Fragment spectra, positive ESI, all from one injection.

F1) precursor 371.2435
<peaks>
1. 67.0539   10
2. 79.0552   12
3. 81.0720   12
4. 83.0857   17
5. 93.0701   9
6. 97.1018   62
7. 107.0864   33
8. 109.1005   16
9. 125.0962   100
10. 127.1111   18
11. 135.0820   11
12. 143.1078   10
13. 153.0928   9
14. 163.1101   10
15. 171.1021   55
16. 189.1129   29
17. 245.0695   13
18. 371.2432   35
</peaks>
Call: Ion C20H35O6+, likely [M+H]+ of C20H34O6; structure open. This scan alone may not settle the call. Confidence 0.76. RT 402 s.
Peak formulas, by exact mass: 67.0539 = C5H7+; 79.0552 = C6H7+; 83.0857 = C6H11+; 93.0701 = C7H9+; 97.1018 = C7H13+; 107.0864 = C8H11+; 109.1005 = C8H13+; 125.0962 = C8H13O+; 127.1111 = C8H15O+; 143.1078 = C8H15O2+; 171.1021 = C9H15O3+; 189.1129 = C9H17O4+; 371.2432 = C20H35O6+ precursor

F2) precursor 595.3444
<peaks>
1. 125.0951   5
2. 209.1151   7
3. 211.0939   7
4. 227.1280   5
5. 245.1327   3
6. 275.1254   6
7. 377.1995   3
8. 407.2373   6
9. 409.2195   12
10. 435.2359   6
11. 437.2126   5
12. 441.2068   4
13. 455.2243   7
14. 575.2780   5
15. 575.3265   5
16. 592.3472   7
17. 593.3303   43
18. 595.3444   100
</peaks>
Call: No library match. No confident formula. RT 404 s.

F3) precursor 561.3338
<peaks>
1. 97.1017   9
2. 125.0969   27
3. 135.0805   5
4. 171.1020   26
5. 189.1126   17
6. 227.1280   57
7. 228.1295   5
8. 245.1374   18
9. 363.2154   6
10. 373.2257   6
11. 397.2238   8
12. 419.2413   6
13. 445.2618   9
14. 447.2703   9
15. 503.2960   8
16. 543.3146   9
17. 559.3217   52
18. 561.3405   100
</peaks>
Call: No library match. No confident formula. Small ions: 171.1020 C9H15O3+, 135.0805 C9H11O+, 125.0969 C8H13O+, 97.1017 C7H13+. RT 407 s.

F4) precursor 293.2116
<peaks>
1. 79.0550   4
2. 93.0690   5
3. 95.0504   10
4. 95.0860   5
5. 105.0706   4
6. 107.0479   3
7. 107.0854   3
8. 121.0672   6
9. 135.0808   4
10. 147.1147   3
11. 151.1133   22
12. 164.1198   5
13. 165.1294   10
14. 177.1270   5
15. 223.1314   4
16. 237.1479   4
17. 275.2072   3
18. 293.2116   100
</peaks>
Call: Ion formula C18H29O3+; adduct and structure open. This scan alone may not settle the call. RT 409 s.

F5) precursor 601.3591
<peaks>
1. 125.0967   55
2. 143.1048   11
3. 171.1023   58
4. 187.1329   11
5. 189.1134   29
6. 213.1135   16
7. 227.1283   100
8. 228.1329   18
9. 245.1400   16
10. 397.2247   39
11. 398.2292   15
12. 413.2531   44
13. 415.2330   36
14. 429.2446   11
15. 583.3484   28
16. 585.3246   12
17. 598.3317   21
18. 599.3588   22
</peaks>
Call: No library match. No confident formula. Precursor loses H2O to 583.3484. Small ions: 171.1023 C9H15O3+, 125.0967 C8H13O+. RT 409 s.

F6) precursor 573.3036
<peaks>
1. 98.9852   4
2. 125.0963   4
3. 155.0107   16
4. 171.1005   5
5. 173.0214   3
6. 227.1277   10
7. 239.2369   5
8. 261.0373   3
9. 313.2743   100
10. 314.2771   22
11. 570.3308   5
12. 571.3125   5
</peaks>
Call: Likely the lipid LPI 16:0 (C25H49O12P, [M+H]+). Confidence 0.86. RT 410 s.
Peak formulas, by exact mass: 125.0963 = C8H13O+; 155.0107 = C3H8O5P+; 227.1277 = C12H19O4+; 239.2369 = C16H31O+; 313.2743 = C19H37O3+

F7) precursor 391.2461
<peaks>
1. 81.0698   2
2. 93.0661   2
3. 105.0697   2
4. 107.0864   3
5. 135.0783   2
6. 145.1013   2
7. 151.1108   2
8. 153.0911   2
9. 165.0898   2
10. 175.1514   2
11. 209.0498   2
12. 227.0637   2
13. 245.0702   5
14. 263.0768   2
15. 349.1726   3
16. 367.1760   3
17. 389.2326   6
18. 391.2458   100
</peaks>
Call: Best ion formula, uncertain: C21H36NaO5+. RT 410 s.

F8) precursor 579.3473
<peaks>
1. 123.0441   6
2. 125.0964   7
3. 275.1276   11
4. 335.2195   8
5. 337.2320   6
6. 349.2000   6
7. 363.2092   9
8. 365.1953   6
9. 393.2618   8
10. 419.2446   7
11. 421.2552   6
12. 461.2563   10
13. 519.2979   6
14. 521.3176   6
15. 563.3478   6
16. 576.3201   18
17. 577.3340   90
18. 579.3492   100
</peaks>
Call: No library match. No confident formula. Small ions: 125.0964 C8H13O+, 123.0441 C7H7O2+. RT 413 s.

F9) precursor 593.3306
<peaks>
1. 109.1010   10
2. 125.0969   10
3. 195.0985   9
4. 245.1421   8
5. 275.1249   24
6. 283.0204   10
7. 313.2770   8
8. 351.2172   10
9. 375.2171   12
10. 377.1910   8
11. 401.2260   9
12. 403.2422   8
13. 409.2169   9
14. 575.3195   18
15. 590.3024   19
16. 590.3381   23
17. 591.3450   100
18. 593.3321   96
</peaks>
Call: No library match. No confident formula. Precursor loses H2O to 575.3195. Small ions: 125.0969 C8H13O+, 109.1010 C8H13+. RT 415 s.

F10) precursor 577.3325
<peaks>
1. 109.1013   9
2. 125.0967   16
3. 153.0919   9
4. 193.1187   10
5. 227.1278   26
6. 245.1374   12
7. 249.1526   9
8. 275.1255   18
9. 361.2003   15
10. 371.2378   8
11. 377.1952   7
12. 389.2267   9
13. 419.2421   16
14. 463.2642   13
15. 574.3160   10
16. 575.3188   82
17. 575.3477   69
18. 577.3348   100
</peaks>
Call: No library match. No confident formula. Small ions: 153.0919 C9H13O2+, 125.0967 C8H13O+, 109.1013 C8H13+. RT 415 s.

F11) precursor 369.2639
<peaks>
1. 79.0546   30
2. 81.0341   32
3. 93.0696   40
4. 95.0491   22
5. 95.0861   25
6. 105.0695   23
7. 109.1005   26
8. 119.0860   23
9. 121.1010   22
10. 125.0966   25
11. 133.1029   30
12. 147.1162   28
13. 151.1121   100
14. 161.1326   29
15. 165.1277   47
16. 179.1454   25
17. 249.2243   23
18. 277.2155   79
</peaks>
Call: Likely the lipid MG 18:3;O (C21H36O5, [M+H]+). Confidence 0.71. RT 416 s.
Peak formulas, by exact mass: 79.0546 = C6H7+; 81.0341 = C5H5O+; 93.0696 = C7H9+; 95.0491 = C6H7O+; 95.0861 = C7H11+; 105.0695 = C8H9+; 109.1005 = C8H13+; 119.0860 = C9H11+; 121.1010 = C9H13+; 125.0966 = C8H13O+; 147.1162 = C11H15+; 151.1121 = C10H15O+; 161.1326 = C12H17+; 165.1277 = C11H17O+

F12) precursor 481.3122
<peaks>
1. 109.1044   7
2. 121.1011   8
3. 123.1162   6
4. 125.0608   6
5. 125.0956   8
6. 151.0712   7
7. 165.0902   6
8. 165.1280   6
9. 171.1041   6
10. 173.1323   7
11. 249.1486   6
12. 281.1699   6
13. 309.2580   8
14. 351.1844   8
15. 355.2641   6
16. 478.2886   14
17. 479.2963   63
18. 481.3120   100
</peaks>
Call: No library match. No confident formula. Small ions: 173.1323 C13H17+, 165.1280 C11H17O+, 121.1011 C9H13+. RT 416 s.

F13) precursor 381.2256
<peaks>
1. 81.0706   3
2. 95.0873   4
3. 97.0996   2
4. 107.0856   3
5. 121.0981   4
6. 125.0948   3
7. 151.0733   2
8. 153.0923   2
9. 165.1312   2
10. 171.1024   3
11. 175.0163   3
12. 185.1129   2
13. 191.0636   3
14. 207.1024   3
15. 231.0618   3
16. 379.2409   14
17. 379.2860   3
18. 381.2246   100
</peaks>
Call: Ion formula C19H34NaO6+; adduct and structure open. Another ion of the same compound would help confirm this. RT 417 s.

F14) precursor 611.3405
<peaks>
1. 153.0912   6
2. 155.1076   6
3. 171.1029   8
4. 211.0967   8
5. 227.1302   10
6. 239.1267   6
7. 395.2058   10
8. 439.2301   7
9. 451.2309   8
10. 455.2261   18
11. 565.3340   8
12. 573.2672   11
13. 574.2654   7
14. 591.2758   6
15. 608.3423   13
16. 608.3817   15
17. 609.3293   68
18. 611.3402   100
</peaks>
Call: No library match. No confident formula. Precursor loses CH2O2 to 565.3340. Small ions: 155.1076 C9H15O2+. RT 420 s.

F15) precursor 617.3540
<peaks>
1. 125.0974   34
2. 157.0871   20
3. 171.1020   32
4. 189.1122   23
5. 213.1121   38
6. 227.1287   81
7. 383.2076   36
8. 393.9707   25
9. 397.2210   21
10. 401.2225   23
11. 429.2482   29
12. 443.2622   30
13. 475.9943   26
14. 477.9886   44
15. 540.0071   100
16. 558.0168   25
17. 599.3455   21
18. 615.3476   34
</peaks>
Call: Best ion formula, uncertain: C31H53O12+. RT 423 s.

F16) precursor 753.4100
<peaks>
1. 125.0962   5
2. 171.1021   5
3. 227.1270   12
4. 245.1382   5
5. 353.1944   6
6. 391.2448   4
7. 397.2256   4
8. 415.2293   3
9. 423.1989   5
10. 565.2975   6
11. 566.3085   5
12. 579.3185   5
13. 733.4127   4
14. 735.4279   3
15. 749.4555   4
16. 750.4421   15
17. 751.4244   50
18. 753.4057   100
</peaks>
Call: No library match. No confident formula. Small ions: 171.1021 C9H15O3+, 125.0962 C8H13O+. RT 424 s.

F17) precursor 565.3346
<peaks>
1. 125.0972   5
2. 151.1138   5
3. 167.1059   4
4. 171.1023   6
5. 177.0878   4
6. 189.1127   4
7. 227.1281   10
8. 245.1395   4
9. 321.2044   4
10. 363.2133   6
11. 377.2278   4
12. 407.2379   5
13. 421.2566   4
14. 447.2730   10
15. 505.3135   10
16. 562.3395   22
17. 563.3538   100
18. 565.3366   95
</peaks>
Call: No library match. No confident formula. Precursor loses C2H4O2 to 505.3135. Small ions: 171.1023 C9H15O3+. RT 425 s.

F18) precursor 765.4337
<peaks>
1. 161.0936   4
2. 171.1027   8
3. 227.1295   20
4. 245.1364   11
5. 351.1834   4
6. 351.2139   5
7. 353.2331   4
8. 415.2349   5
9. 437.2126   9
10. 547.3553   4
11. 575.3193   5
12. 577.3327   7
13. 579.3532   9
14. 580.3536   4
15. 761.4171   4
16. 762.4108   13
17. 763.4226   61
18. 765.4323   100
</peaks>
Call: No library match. No confident formula. RT 425 s.

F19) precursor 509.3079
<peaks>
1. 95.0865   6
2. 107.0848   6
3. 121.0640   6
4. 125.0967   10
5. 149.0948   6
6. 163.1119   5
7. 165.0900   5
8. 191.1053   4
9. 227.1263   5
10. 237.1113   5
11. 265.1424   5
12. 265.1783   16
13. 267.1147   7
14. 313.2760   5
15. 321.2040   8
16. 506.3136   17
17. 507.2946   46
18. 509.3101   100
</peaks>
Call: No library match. No confident formula. Small ions: 163.1119 C11H15O+, 125.0967 C8H13O+. RT 426 s.

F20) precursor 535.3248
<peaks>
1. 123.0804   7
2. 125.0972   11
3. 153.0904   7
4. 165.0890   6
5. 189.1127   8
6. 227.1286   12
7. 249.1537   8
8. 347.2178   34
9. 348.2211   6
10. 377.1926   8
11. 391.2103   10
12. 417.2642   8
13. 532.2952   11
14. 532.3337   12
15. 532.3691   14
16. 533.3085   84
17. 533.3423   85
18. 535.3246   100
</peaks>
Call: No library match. No confident formula. Small ions: 123.0804 C8H11O+. RT 431 s.

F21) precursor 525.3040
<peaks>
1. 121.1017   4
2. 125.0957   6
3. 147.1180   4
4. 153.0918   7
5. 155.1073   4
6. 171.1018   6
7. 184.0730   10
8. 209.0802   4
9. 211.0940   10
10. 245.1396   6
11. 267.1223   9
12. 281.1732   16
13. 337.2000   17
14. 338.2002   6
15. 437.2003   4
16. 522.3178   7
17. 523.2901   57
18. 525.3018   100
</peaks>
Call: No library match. No confident formula. Small ions: 171.1018 C9H15O3+, 155.1073 C9H15O2+, 153.0918 C9H13O2+, 121.1017 C9H13+. RT 432 s.

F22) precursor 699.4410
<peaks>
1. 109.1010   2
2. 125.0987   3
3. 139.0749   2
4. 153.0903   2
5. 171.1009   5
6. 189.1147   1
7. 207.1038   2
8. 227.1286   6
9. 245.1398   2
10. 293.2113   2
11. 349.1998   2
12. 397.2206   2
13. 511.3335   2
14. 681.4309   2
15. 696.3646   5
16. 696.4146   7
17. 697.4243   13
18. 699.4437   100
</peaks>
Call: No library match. No confident formula. Precursor loses H2O to 681.4309. Small ions: 109.1010 C8H13+. RT 432 s.

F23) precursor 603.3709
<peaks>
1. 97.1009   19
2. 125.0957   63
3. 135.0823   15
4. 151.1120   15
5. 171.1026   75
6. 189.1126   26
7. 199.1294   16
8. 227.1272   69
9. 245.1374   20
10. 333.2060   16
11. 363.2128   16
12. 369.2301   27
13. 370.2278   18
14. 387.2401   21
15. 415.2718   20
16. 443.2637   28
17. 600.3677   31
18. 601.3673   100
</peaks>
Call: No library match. No confident formula. Small ions: 171.1026 C9H15O3+, 151.1120 C10H15O+, 97.1009 C7H13+. RT 432 s.

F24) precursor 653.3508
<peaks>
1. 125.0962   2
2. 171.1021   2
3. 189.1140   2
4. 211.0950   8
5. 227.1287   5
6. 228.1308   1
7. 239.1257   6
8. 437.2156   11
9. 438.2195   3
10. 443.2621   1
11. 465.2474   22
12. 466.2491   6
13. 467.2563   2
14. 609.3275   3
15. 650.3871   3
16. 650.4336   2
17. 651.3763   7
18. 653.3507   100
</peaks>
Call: Best ion formula, uncertain: C32H54NaO12+. Confidence 0.57. RT 433 s.
Peak formulas, by exact mass: 125.0962 = C8H13O+; 171.1021 = C9H15O3+; 211.0950 = C9H16NaO4+; 227.1287 = C12H19O4+; 239.1257 = C11H20NaO4+; 437.2156 = C21H34NaO8+; 443.2621 = C21H40NaO8+; 653.3507 = C32H54NaO12+ precursor

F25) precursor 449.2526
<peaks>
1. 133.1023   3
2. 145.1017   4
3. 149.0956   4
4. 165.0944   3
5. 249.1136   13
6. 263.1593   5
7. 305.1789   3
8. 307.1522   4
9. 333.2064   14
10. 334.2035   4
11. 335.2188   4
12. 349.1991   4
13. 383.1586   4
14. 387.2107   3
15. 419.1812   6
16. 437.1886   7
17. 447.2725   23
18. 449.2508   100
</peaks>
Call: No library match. No confident formula. Small ions: 145.1017 C11H13+. RT 434 s.

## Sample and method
Organism: Homo sapiens
Mass spectrometer: maXis
Preparation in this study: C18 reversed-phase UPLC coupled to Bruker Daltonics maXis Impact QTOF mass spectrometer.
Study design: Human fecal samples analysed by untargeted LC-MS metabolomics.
Sample metadata: method: C18 reversed-phase UPLC, Bruker maXis Impact QTOF; material: feces
Project: ONR - Human- QTOF
Tags: human, fecal
Repository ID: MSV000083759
